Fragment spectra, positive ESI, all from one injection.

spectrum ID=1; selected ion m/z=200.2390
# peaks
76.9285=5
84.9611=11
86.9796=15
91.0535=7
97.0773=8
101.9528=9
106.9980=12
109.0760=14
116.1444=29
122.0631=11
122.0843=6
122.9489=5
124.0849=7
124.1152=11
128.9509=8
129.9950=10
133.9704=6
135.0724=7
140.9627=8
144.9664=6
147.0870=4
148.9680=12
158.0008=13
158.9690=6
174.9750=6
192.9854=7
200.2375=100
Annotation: No confident match or formula. Elutes at 230 s.

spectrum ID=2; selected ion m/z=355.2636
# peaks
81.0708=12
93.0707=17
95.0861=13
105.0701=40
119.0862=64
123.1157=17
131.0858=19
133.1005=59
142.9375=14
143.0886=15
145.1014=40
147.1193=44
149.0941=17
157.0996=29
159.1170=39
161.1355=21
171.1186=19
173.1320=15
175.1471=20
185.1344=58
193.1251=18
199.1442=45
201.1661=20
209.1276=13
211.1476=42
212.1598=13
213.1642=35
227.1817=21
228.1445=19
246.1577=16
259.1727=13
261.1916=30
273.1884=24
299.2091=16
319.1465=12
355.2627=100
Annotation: The ion is C24H35O2+. Elutes at 288 s.

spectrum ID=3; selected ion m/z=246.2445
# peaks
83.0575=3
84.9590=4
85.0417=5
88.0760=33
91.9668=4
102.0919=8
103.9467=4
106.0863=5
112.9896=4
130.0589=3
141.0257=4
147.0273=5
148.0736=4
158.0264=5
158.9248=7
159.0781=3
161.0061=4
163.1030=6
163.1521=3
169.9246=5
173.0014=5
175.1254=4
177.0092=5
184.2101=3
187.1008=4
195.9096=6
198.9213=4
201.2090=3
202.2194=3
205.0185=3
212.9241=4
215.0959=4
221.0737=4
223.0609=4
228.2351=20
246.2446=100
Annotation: Fragments with one fitting formula: 106.0863 C4H12NO2+, 102.0919 C5H12NO+, 88.0760 C4H10NO+. Elutes at 217 s.

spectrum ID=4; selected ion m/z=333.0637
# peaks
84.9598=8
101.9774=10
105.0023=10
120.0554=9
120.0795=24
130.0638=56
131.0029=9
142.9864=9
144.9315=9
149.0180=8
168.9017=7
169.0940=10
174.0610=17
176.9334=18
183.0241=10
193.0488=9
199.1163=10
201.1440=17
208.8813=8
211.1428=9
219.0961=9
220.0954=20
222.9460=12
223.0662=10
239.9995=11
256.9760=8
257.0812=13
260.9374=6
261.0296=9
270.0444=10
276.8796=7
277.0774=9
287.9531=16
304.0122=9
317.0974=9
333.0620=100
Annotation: The ion is C12H14N4NaO4S+. Another ion of the same compound would help confirm this. Elutes at 203 s.

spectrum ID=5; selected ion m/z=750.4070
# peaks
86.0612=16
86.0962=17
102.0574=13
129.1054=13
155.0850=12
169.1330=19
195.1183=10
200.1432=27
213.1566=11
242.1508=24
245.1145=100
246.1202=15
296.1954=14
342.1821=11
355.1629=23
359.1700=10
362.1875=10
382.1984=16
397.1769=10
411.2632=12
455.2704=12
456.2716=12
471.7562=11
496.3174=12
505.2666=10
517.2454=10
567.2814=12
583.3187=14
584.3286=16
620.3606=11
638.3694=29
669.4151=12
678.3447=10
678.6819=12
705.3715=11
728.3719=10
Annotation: Fragments with one fitting formula: 155.0850 C12H11+, 86.0962 C5H12N+. Possible markers: 86.0962 (leucine or isoleucine immonium). Elutes at 222 s.

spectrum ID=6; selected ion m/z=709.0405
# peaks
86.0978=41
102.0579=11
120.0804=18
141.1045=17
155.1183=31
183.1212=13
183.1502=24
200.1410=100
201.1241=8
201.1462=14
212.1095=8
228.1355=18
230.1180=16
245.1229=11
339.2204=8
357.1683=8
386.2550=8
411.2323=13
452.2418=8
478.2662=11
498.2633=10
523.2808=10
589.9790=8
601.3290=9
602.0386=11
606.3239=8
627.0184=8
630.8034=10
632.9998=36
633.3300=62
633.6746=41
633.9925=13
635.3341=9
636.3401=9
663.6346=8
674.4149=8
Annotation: Fragments with one fitting formula: 155.1183 C8H15N2O+, 120.0804 C8H10N+. Possible markers: 120.0804 (phenylalanine immonium). Elutes at 211 s.

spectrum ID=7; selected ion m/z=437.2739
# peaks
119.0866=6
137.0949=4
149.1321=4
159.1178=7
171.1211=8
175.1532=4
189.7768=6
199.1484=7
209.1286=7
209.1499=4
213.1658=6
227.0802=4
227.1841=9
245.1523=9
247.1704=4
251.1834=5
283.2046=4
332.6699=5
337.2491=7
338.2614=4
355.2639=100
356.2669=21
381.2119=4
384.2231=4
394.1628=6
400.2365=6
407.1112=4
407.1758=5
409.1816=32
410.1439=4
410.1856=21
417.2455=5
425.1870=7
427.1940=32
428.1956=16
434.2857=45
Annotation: Tentative composition C25H41O4S+. This scan alone may not settle the call. Much of the strong signal is not assigned to this ion. Elutes at 293 s.

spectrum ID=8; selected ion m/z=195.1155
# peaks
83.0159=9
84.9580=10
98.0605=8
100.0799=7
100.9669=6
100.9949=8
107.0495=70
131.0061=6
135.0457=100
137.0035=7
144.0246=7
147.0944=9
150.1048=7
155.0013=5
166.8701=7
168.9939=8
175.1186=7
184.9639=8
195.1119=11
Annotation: Not annotated. Elutes at 286 s.

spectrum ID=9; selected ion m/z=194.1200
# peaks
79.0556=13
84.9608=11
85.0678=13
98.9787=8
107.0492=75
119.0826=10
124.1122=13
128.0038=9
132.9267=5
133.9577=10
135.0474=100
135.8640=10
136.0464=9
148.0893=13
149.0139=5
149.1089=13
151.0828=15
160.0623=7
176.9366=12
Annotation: Neutral losses: C3H9N to 135.0474. Elutes at 226 s.

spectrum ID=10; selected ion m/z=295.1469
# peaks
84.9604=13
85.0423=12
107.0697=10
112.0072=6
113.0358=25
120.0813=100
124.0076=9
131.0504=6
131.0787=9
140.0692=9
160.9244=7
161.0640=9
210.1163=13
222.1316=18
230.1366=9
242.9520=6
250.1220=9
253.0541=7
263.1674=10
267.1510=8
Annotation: Fragments with one fitting formula: 120.0813 C8H10N+, 107.0697 C4H11O3+. Possible markers: 120.0813 (phenylalanine immonium). Elutes at 208 s.

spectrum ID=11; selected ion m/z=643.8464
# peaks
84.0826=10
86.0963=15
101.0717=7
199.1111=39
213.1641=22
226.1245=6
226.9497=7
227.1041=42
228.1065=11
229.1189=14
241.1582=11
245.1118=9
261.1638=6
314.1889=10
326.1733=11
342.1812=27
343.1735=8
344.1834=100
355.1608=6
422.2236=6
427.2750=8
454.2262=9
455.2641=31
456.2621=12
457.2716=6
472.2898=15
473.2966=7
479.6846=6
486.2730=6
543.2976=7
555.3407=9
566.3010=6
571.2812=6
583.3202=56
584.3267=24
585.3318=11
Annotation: Fragments with one fitting formula: 101.0717 C4H9N2O+, 86.0963 C5H12N+. Possible markers: 86.0963 (leucine or isoleucine immonium). Elutes at 219 s.

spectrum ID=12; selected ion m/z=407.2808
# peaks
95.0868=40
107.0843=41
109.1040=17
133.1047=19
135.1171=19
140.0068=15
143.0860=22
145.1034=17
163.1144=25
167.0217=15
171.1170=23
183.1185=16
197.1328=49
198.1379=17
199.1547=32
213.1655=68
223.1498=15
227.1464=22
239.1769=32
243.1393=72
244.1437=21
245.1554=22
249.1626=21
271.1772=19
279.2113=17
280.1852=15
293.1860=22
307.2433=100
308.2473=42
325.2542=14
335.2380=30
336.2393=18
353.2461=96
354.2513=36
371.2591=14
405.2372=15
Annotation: Tentatively 3-alpha-7-beta-12-keto, CC(CCC(=O)O)C1CCC2C3C(O)CC4CC(O)CCC4(C)C3CC(=O)C12C or a related isomer (C24H38O5, [M+H]+). Elutes at 267 s.

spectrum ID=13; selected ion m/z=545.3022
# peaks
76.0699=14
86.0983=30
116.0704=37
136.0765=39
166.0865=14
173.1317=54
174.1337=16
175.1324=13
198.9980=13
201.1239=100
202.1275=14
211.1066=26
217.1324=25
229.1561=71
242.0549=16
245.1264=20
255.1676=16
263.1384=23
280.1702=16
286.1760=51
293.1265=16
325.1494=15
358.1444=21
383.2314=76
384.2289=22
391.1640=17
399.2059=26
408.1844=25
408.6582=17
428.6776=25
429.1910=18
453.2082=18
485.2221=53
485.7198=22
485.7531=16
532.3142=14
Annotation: Fragments with one fitting formula: 173.1317 C13H17+, 136.0765 C8H10NO+, 116.0704 C5H10NO2+. Possible markers: 136.0765 (tyrosine immonium). Elutes at 201 s.

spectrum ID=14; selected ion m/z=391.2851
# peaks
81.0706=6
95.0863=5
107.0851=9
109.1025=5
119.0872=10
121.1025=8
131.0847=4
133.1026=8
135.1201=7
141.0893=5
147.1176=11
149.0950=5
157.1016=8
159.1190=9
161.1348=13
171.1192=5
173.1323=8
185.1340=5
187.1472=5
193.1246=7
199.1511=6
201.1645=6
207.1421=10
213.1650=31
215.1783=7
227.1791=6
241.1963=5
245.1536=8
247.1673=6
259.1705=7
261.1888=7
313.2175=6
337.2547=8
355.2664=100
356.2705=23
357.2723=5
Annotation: The ion is C24H39O4+. This scan alone may not settle the call. Elutes at 289 s.

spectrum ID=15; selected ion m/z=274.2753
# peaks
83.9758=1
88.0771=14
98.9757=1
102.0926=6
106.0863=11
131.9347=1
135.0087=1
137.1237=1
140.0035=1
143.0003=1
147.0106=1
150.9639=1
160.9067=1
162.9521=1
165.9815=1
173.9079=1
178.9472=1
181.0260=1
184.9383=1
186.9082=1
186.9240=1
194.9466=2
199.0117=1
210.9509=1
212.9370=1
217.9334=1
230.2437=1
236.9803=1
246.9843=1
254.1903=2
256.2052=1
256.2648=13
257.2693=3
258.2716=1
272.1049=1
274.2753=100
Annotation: The ion is C16H36NO2+. Elutes at 262 s.

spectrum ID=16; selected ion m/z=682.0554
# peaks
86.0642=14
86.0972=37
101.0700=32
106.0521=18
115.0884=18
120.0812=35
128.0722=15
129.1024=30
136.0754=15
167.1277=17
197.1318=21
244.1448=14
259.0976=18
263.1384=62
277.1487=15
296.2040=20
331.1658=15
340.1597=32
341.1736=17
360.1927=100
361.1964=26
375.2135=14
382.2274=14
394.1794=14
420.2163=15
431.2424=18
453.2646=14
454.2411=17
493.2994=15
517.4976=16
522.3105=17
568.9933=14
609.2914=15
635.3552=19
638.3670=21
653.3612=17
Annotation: Fragments with one fitting formula: 129.1024 C6H13N2O+, 120.0812 C8H10N+, 101.0700 C4H9N2O+, 86.0972 C5H12N+. Possible markers: 120.0812 (phenylalanine immonium), 86.0972 (leucine or isoleucine immonium). Elutes at 207 s.

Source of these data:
Source given for the study: multiple bacteria species
Instrument: maXis
Preparation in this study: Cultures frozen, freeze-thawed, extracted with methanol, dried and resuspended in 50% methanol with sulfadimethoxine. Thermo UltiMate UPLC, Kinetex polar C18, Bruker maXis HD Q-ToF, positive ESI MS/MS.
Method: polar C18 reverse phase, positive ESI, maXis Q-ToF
Material: bacterial culture
Extract: methanol
Medium: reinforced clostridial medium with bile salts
Strain: Clostridium sp. MSTE9
Time: 72 h anaerobic incubation
Title: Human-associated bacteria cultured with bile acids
